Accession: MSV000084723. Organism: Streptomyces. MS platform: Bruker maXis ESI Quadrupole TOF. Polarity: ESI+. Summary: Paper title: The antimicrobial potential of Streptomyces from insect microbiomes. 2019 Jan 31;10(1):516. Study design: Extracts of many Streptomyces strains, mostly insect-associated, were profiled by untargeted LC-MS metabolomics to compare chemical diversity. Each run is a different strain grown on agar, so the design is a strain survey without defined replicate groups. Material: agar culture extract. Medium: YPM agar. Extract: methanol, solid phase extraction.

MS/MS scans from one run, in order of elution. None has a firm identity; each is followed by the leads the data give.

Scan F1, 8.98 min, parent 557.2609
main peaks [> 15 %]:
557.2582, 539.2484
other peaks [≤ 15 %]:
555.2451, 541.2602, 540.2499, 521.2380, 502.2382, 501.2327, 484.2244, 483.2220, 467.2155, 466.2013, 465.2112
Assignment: Neutral losses: C3H9NO2 to 466.2013. Candidate ion formulas, none certain: C25H42NaO12+ (score 0.32, explains 100%).

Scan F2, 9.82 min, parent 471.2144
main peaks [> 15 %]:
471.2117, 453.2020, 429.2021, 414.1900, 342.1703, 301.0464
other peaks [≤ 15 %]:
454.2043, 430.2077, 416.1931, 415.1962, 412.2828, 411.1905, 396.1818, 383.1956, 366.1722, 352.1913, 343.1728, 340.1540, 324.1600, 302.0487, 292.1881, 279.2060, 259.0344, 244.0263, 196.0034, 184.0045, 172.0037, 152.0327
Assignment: Neutral losses: C2H5NO2 to 396.1818. Candidate ion formulas, none certain: C25H31N2O7+ (score 0.20, explains 95%).

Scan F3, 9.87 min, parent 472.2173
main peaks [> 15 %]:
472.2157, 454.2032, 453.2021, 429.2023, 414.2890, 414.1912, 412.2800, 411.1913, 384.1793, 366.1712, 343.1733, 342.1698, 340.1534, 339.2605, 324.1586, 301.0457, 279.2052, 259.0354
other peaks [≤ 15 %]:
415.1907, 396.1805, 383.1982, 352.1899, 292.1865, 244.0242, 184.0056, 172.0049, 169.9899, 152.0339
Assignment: Candidate ion formulas, none certain: C22H34NO10+ (score 0.67, explains 88%). If C22H34NO10+: fragments: 342.1698 C20H24NO4+, 340.1534 C20H22NO4+, 324.1586 C20H22NO3+, 152.0339 C7H6NO3+.

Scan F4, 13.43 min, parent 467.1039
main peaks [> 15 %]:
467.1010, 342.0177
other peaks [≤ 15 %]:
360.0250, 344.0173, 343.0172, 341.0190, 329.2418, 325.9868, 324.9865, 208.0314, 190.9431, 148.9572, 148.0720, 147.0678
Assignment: No annotation.

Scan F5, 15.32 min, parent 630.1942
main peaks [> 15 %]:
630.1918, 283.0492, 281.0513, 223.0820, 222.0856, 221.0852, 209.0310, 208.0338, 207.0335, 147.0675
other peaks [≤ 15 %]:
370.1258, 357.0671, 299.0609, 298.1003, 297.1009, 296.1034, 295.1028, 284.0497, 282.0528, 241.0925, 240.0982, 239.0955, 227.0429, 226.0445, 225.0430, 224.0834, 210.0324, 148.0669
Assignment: Likely siloxane background ion. Confidence 0.95.
